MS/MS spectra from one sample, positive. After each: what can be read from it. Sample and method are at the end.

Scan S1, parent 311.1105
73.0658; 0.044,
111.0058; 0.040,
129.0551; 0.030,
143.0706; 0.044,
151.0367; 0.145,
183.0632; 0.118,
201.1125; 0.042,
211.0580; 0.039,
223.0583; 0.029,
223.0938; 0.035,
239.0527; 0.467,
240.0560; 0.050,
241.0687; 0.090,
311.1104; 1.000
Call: Small ions: 73.0658 C4H9O+. Ranked ion formulas (unconfirmed): C13H20NaO7+, score 0.10. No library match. RT = 4.7 min

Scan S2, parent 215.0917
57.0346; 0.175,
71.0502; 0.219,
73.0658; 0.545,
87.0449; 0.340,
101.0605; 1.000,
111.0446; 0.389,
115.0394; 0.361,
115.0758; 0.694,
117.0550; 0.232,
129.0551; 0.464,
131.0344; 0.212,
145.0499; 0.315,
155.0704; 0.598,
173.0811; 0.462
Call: Tentative composition C10H15O5+. RT = 4.8 min.
Peaks: m/z 57.0346 C3H5O+ | m/z 71.0502 C4H7O+ | m/z 73.0658 C4H9O+ | m/z 87.0449 C4H7O2+ | m/z 101.0605 C5H9O2+ | m/z 111.0446 C6H7O2+ | m/z 115.0394 C5H7O3+ | m/z 115.0758 C6H11O2+ | m/z 117.0550 C5H9O3+ | m/z 129.0551 C6H9O3+ | m/z 131.0344 C5H7O4+ | m/z 145.0499 C6H9O4+ | m/z 155.0704 C8H11O3+ | m/z 173.0811 C8H13O4+

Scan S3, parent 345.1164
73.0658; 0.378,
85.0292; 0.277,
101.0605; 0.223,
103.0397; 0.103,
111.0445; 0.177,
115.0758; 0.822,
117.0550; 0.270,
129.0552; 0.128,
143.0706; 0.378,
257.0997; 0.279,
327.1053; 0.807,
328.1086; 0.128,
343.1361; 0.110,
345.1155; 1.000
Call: Tentative composition C13H22NaO9+. RT = 4.8 min.
Peaks: m/z 73.0658 C4H9O+ | m/z 85.0292 C4H5O2+ | m/z 101.0605 C5H9O2+ | m/z 103.0397 C4H7O3+ | m/z 111.0445 C6H7O2+ | m/z 115.0758 C6H11O2+ | m/z 117.0550 C5H9O3+ | m/z 129.0552 C6H9O3+ | m/z 257.0997 C10H18NaO6+ | m/z 327.1053 C13H20NaO8+ | m/z 345.1155 C13H22NaO9+ precursor

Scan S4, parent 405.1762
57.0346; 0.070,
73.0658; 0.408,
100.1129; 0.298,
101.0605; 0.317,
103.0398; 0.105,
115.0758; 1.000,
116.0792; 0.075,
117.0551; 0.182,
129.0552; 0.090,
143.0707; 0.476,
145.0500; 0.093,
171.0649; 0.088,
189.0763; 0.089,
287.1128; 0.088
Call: Small ions: 117.0551 C5H9O3+, 103.0398 C4H7O3+, 101.0605 C5H9O2+, 100.1129 C6H14N+, 73.0658 C4H9O+, 57.0346 C3H5O+. Ranked ion formulas (unconfirmed): C19H25N4O6+, score 0.17. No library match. RT = 4.7 min

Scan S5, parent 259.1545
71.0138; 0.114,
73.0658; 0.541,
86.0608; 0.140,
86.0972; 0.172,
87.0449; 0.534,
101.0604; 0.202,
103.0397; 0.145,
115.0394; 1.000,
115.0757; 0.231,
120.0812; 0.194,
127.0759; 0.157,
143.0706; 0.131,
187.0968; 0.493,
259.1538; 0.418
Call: Small ions: 120.0812 C8H10N+, 115.0394 C5H7O3+, 103.0397 C4H7O3+, 101.0604 C5H9O2+, 87.0449 C4H7O2+, 86.0972 C5H12N+, 86.0608 C4H8NO+, 73.0658 C4H9O+, 71.0138 C3H3O2+. Often a marker: 120.0812 (phenylalanine immonium), 86.0972 (leucine or isoleucine immonium); isomers are possible. No formula scored well. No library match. RT = 4.7 min

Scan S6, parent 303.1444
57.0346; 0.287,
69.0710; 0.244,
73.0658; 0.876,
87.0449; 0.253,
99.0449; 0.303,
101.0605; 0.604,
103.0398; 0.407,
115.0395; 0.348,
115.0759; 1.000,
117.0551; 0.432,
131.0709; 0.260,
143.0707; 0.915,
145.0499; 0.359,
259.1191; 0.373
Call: Small ions: 117.0551 C5H9O3+, 115.0395 C5H7O3+, 103.0398 C4H7O3+, 101.0605 C5H9O2+, 99.0449 C5H7O2+, 87.0449 C4H7O2+, 73.0658 C4H9O+, 69.0710 C5H9+, 57.0346 C3H5O+. Ranked ion formulas (unconfirmed): C15H19N4O3+, score 0.15. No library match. RT = 4.7 min

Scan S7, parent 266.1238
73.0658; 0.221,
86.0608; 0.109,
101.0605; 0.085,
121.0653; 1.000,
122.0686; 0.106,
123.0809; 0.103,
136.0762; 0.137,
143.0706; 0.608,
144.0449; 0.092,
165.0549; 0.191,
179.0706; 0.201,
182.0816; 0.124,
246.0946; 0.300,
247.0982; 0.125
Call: Losses from the precursor: C6H12O6 to 86.0608. Small ions: 101.0605 C5H9O2+, 86.0608 C4H8NO+, 73.0658 C4H9O+. No formula scored well. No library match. RT = 4.6 min

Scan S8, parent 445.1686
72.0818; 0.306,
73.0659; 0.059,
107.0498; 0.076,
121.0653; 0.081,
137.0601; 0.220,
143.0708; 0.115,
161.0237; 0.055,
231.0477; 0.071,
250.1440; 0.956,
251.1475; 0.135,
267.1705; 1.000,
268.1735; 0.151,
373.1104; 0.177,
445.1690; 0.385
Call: Small ions: 107.0498 C7H7O+, 73.0659 C4H9O+, 72.0818 C4H10N+. No formula scored well. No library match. RT = 4.6 min

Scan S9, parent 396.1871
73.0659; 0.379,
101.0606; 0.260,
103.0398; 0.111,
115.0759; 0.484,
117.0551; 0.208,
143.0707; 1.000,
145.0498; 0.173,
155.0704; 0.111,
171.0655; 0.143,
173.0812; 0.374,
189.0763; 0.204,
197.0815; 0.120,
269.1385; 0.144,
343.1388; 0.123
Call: Tentative composition C16H30NO10+. RT = 4.6 min.
Peaks: m/z 73.0659 C4H9O+ | m/z 101.0606 C5H9O2+ | m/z 103.0398 C4H7O3+ | m/z 115.0759 C6H11O2+ | m/z 117.0551 C5H9O3+ | m/z 145.0498 C6H9O4+ | m/z 155.0704 C8H11O3+ | m/z 171.0655 C8H11O4+ | m/z 173.0812 C8H13O4+ | m/z 189.0763 C8H13O5+ | m/z 197.0815 C10H13O4+ | m/z 269.1385 C14H21O5+ | m/z 343.1388 C16H23O8+

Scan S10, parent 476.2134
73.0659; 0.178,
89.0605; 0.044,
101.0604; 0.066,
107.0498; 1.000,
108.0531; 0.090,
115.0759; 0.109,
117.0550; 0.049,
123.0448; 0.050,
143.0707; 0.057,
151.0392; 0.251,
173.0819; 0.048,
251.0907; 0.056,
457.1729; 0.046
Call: Tentative composition C21H34NO11+. RT = 4.7 min.
Peaks: m/z 73.0659 C4H9O+ | m/z 89.0605 C4H9O2+ | m/z 101.0604 C5H9O2+ | m/z 107.0498 C7H7O+ | m/z 115.0759 C6H11O2+ | m/z 117.0550 C5H9O3+ | m/z 123.0448 C7H7O2+ | m/z 151.0392 C8H7O3+ | m/z 173.0819 C8H13O4+

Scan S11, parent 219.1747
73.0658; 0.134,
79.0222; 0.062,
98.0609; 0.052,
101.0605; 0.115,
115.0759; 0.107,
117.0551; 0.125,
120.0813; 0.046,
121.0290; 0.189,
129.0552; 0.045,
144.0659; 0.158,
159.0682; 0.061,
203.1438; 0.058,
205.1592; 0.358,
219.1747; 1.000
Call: Small ions: 73.0658 C4H9O+. No formula scored well. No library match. RT = 4.6 min

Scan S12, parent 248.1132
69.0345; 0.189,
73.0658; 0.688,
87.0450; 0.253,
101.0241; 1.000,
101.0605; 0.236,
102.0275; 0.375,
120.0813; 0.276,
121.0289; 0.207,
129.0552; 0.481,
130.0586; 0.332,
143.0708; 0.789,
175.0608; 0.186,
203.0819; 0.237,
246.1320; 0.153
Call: Ranked ion formulas (unconfirmed): C10H18NO6+, score 0.50. Top candidate: [M+H]+ of C10H17NO6. Under C10H18NO6+: fragment formulas: 175.0608 C7H11O5+, 129.0552 C6H9O3+, 121.0289 C7H5O2+, 120.0813 C8H10N+, 101.0605 C5H9O2+, 101.0241 C4H5O3+, 87.0450 C4H7O2+, 73.0658 C4H9O+, 69.0345 C4H5O+. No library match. RT = 4.8 min

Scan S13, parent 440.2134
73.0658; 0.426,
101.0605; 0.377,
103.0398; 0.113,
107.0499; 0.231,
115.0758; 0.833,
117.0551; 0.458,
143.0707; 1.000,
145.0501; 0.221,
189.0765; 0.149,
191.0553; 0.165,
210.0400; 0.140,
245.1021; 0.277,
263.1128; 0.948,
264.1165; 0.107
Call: Ranked ion formulas (unconfirmed): C18H34NO11+, score 0.57. Top candidate: [M+NH4]+ of C18H30O11. Under C18H34NO11+: fragment formulas: 263.1128 C11H19O7+, 245.1021 C11H17O6+, 210.0400 C9H8NO5+, 191.0553 C7H11O6+, 189.0765 C8H13O5+, 145.0501 C6H9O4+, 117.0551 C5H9O3+, 115.0758 C6H11O2+, 107.0499 C7H7O+, 103.0398 C4H7O3+, 101.0605 C5H9O2+, 73.0658 C4H9O+. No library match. RT = 4.7 min

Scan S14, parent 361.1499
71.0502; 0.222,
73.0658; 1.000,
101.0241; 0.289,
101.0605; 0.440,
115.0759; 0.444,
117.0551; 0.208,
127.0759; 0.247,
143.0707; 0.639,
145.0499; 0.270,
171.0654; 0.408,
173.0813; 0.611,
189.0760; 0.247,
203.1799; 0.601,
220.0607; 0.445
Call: Small ions: 117.0551 C5H9O3+, 101.0605 C5H9O2+, 101.0241 C4H5O3+, 73.0658 C4H9O+, 71.0502 C4H7O+. Ranked ion formulas (unconfirmed): C17H21N4O5+, score 0.18. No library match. RT = 4.7 min

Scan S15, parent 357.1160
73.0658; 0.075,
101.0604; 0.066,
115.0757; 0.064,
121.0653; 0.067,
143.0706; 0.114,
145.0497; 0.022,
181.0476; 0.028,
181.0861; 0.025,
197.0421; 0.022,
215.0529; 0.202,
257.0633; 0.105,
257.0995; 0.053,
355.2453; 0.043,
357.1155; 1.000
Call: Losses from the precursor: C6H8O6 to 181.0861. Small ions: 101.0604 C5H9O2+, 73.0658 C4H9O+. Ranked ion formulas (unconfirmed): C14H22NaO9+, score 0.28. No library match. RT = 4.8 min

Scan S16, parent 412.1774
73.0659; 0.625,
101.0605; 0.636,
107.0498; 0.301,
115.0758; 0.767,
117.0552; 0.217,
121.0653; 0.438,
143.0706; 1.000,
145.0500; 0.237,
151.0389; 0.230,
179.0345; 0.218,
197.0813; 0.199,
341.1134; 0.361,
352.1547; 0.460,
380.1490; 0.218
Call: Small ions: 117.0552 C5H9O3+, 101.0605 C5H9O2+, 73.0659 C4H9O+. Ranked ion formulas (unconfirmed): C23H26NO6+, score 0.18. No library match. RT = 4.7 min

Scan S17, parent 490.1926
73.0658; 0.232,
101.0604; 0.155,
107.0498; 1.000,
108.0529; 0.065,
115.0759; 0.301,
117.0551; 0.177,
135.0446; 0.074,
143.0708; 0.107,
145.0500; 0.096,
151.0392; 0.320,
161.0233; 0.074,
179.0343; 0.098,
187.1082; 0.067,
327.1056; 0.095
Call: Tentative composition C21H32NO12+. RT = 4.7 min.
Peaks: m/z 73.0658 C4H9O+ | m/z 101.0604 C5H9O2+ | m/z 107.0498 C7H7O+ | m/z 115.0759 C6H11O2+ | m/z 117.0551 C5H9O3+ | m/z 135.0446 C8H7O2+ | m/z 145.0500 C6H9O4+ | m/z 151.0392 C8H7O3+ | m/z 161.0233 C9H5O3+ | m/z 179.0343 C9H7O4+

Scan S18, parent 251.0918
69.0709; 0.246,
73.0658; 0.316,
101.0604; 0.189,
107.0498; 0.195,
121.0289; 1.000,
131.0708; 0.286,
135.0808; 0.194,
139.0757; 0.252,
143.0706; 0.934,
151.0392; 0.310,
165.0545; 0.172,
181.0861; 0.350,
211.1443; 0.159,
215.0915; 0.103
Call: Tentative composition C13H15O5+. RT = 4.7 min.
Peaks: m/z 69.0709 C5H9+ | m/z 73.0658 C4H9O+ | m/z 101.0604 C5H9O2+ | m/z 107.0498 C7H7O+ | m/z 121.0289 C7H5O2+ | m/z 131.0708 C6H11O3+ | m/z 135.0808 C9H11O+ | m/z 139.0757 C8H11O2+ | m/z 151.0392 C8H7O3+ | m/z 165.0545 C9H9O3+ | m/z 181.0861 C10H13O3+

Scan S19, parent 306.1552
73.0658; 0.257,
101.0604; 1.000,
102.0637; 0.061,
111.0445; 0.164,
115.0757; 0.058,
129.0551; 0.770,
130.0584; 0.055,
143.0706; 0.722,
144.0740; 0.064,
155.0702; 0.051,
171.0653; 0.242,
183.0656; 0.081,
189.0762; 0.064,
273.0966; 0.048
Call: Tentative composition C13H24NO7+. RT = 4.7 min.
Peaks: m/z 73.0658 C4H9O+ | m/z 101.0604 C5H9O2+ | m/z 111.0445 C6H7O2+ | m/z 115.0757 C6H11O2+ | m/z 129.0551 C6H9O3+ | m/z 155.0702 C8H11O3+ | m/z 171.0653 C8H11O4+ | m/z 189.0762 C8H13O5+

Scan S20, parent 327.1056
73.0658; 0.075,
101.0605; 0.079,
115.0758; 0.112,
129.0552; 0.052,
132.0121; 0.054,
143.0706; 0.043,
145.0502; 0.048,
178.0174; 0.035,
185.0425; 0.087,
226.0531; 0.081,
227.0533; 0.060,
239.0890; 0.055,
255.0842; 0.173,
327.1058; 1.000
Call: Small ions: 101.0605 C5H9O2+, 73.0658 C4H9O+. No formula scored well. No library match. RT = 4.7 min

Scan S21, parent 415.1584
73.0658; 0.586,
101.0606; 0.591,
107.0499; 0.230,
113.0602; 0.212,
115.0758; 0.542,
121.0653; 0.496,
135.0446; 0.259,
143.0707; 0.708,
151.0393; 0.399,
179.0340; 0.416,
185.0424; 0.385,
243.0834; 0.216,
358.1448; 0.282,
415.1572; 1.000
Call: Small ions: 107.0499 C7H7O+, 101.0606 C5H9O2+, 73.0658 C4H9O+. No formula scored well. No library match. RT = 4.7 min

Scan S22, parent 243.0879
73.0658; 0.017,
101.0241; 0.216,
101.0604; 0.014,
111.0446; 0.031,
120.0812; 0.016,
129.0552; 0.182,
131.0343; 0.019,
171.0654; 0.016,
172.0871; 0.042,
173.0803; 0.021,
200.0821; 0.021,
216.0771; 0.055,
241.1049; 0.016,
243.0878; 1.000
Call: Losses from the precursor: HCN to 216.0771. Small ions: 172.0871 C10H10N3+, 120.0812 C8H10N+, 101.0604 C5H9O2+, 101.0241 C4H5O3+, 73.0658 C4H9O+. No formula scored well. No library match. RT = 4.8 min

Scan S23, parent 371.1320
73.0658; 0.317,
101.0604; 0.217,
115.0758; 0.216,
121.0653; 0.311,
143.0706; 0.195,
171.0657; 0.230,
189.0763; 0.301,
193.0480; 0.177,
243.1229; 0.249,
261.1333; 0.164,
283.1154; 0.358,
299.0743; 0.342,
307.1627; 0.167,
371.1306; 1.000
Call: Small ions: 101.0604 C5H9O2+, 73.0658 C4H9O+. No formula scored well. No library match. RT = 4.7 min

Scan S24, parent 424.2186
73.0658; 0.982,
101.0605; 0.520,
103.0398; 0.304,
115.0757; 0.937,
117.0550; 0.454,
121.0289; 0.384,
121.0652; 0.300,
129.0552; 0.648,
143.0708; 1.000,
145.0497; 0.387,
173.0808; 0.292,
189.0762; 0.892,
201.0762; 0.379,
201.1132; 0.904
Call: Small ions: 117.0550 C5H9O3+, 103.0398 C4H7O3+, 101.0605 C5H9O2+, 73.0658 C4H9O+. Ranked ion formulas (unconfirmed): C18H34NO10+, score 0.43. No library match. RT = 4.7 min

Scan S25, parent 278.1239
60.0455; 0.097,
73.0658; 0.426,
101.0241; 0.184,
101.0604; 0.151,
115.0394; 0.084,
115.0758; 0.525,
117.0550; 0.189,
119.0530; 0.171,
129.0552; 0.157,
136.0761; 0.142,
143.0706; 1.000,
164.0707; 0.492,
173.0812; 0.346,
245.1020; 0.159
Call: Ranked ion formulas (unconfirmed): C11H20NO7+, score 0.68. Top candidate: [M+H]+ of C11H19NO7. Under C11H20NO7+: peaks explained: 173.0812 C8H13O4+, 164.0707 C9H10NO2+, 136.0761 C8H10NO+, 129.0552 C6H9O3+, 117.0550 C5H9O3+, 115.0758 C6H11O2+, 115.0394 C5H7O3+, 101.0604 C5H9O2+, 101.0241 C4H5O3+, 73.0658 C4H9O+, 60.0455 C2H6NO+. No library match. RT = 4.8 min

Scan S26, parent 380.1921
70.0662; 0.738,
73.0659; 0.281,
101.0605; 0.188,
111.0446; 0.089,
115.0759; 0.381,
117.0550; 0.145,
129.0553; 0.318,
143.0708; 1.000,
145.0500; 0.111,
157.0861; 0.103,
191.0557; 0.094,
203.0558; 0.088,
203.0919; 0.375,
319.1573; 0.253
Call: Tentative composition C16H30NO9+. RT = 4.6 min.
Peaks: m/z 73.0659 C4H9O+ | m/z 101.0605 C5H9O2+ | m/z 111.0446 C6H7O2+ | m/z 115.0759 C6H11O2+ | m/z 117.0550 C5H9O3+ | m/z 129.0553 C6H9O3+ | m/z 145.0500 C6H9O4+ | m/z 157.0861 C8H13O3+ | m/z 191.0557 C7H11O6+ | m/z 203.0558 C8H11O6+ | m/z 203.0919 C9H15O5+

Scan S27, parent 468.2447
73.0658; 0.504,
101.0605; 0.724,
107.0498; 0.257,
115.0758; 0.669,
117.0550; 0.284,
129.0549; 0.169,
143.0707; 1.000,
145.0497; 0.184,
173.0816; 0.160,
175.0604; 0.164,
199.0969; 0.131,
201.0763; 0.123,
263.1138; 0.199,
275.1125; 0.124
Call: Tentative composition C21H34N5O7+. This spectrum alone may not be enough to confirm it. RT = 4.7 min.
Peaks: m/z 73.0658 C4H9O+ | m/z 101.0605 C5H9O2+ | m/z 107.0498 C7H7O+ | m/z 115.0758 C6H11O2+ | m/z 117.0550 C5H9O3+ | m/z 129.0549 C6H9O3+ | m/z 145.0497 C6H9O4+ | m/z 173.0816 C8H13O4+ | m/z 175.0604 C7H11O5+ | m/z 199.0969 C10H15O4+ | m/z 201.0763 C9H13O5+ | m/z 275.1125 C12H19O7+

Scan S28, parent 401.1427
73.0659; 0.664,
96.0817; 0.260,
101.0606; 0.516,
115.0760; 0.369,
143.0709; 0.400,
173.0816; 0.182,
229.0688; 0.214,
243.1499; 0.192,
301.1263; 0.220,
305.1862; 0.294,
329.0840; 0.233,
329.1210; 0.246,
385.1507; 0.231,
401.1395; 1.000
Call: Small ions: 101.0606 C5H9O2+, 96.0817 C6H10N+, 73.0659 C4H9O+. No formula scored well. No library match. RT = 4.6 min

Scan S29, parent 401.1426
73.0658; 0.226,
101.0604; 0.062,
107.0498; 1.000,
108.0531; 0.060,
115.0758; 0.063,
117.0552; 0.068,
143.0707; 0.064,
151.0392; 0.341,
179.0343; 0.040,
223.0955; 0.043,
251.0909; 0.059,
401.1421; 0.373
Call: Small ions: 117.0552 C5H9O3+, 107.0498 C7H7O+, 101.0604 C5H9O2+, 73.0658 C4H9O+. Ranked ion formulas (unconfirmed): C16H26NaO10+, score 0.13. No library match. RT = 4.8 min

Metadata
Organism: Fusarium fujikuroi
Acquired on: Q Exactive
Material: culture extract
Treatment: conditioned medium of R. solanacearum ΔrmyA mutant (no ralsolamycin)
Medium: high-nitrogen ICI medium (60 mM NH4NO3)
Data set: Fusarium
